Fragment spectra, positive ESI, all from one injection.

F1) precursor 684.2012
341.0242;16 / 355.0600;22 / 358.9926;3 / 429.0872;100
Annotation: Reads as siloxane background ion. This scan alone may not settle the call. (p = 0.93). Elutes at 21.5 min.

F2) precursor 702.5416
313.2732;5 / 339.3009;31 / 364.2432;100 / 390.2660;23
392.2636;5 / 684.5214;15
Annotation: Best ion formula, uncertain: C39H77NO7P+. This scan alone may not settle the call. Elutes at 21.7 min.

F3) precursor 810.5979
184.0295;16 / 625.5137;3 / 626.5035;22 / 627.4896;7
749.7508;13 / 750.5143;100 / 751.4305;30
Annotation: Best ion formula, uncertain: C46H85NO8P+. Elutes at 21.0 min.

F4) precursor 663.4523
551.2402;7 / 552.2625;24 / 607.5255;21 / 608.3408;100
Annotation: Ion formula C42H64O4P+; adduct and structure open. This scan alone may not settle the call. Much of the strong signal is not assigned to this ion. Elutes at 21.0 min.

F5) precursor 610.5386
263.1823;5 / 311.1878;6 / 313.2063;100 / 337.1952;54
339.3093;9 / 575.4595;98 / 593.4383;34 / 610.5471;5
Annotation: Ion formula C37H72NO5+; adduct and structure open. This scan alone may not settle the call. Much of the strong signal is not assigned to this ion. Elutes at 22.3 min.

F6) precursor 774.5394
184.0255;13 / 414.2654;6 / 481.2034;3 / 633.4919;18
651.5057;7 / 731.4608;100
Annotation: Best ion formula, uncertain: C43H78NNaO7P+. This scan alone may not settle the call. Much of the strong signal is not assigned to this ion. Elutes at 21.8 min.

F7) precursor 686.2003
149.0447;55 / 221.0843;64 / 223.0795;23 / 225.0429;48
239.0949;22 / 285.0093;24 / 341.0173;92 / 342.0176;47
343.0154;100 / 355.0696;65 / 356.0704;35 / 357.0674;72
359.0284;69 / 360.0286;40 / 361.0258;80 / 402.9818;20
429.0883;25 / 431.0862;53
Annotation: Low-mass fragments fit 149.0447 C5H9O5+. Elutes at 21.5 min.

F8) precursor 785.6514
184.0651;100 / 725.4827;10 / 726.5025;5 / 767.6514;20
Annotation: Probably SM 40:2;O2, C45H89N2O6P, as [M+H]+. (p = 0.83). Elutes at 21.9 min.

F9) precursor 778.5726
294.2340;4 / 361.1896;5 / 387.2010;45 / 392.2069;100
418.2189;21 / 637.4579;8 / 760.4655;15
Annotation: Best ion formula, uncertain: C45H81NO7P+. Elutes at 21.8 min.

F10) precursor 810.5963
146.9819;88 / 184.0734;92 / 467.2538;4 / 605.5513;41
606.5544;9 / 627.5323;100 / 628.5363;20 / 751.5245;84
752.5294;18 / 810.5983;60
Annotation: Losses from the precursor: C3H9N to 751.5245. Ion formula C44H86NNaO8P+; adduct and structure open. This scan alone may not settle the call. (p = 0.93). Elutes at 21.9 min.

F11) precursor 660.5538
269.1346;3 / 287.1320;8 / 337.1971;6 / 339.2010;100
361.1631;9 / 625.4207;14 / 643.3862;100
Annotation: Ion formula C41H74NO5+; adduct and structure open. This scan alone may not settle the call. Much of the strong signal is not assigned to this ion. Elutes at 22.1 min.

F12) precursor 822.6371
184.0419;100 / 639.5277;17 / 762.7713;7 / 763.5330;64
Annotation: Best ion formula, uncertain: C48H89NO7P+. This scan alone may not settle the call. Elutes at 21.6 min.

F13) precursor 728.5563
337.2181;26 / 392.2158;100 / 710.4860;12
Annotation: Best ion formula, uncertain: C41H79NO7P+. This scan alone may not settle the call. Elutes at 22.1 min.

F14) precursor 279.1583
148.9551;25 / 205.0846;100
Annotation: Ion formula C16H23O4+; adduct and structure open. This scan alone may not settle the call. Elutes at 21.6 min.

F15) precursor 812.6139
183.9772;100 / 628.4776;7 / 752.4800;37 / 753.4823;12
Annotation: Best ion formula, uncertain: C46H87NO8P+. This scan alone may not settle the call. (p = 0.84). Elutes at 21.9 min.

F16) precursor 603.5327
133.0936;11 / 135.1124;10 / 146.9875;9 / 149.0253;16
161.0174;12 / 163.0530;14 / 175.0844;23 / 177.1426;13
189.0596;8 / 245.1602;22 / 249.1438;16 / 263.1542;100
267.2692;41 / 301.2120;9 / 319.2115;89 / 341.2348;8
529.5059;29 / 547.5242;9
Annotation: Ion formula C39H71O4+; adduct and structure open. This scan alone may not settle the call. Much of the strong signal is not assigned to this ion. Elutes at 21.2 min.

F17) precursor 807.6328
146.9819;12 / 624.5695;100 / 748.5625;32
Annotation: Losses from the precursor: C3H9N to 748.5625. Tentatively the lipid SM 40:2;O2 (C45H89N2O6P, [M+Na]+). (p = 0.51). Elutes at 22.2 min.

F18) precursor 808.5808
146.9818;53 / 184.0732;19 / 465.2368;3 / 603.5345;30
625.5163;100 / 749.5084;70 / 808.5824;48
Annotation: Losses from the precursor: C3H9N to 749.5084. Best ion formula, uncertain: C44H84NNaO8P+. Likely class: Glycerophospholipids. (p = 0.64). Elutes at 21.1 min.

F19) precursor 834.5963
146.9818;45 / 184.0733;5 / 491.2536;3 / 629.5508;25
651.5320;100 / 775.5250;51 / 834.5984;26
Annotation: Losses from the precursor: C3H9N to 775.5250. Best ion formula, uncertain: C46H86NNaO8P+. Likely class: Glycerophospholipids. (p = 0.59). Elutes at 21.3 min.

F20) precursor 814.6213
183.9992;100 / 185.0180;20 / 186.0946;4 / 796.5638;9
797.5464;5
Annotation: Best ion formula, uncertain: C46H87NO8P+. The selected precursor is its M+2 isotope peak. Elutes at 21.6 min.

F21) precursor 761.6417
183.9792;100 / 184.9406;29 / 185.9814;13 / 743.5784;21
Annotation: Best ion formula, uncertain: C43H88N2O6P+. The selected precursor is its M+2 isotope peak. Elutes at 22.1 min.

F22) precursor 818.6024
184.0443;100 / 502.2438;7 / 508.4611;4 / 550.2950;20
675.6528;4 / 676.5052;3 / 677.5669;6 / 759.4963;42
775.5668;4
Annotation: Best ion formula, uncertain: C48H85NO7P+. This scan alone may not settle the call. Elutes at 21.1 min.

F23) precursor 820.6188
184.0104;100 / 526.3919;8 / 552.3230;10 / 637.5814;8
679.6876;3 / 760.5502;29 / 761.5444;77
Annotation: Best ion formula, uncertain: C48H87NO7P+. This scan alone may not settle the call. Much of the strong signal is not assigned to this ion. Elutes at 21.5 min.

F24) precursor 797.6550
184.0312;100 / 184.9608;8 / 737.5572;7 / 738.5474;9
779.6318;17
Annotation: Tentatively the lipid SM 41:3;O2 (C46H89N2O6P, [M+H]+). This scan alone may not settle the call. (p = 0.55). Elutes at 21.5 min.

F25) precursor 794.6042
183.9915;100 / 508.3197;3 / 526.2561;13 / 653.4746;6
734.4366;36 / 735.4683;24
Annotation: Tentatively the lipid PC 38:3 (C46H86NO8P, [M+H-H2O]+). (p = 0.62). Elutes at 21.5 min.

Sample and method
Source: Homo sapiens
Acquired on: LTQ Velos ETD
Study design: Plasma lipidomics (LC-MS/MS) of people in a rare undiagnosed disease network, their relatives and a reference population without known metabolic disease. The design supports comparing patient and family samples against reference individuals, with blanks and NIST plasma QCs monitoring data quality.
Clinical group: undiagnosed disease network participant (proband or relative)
Method: LC-MS/MS lipidomics positive mode
Material: blood plasma
Title: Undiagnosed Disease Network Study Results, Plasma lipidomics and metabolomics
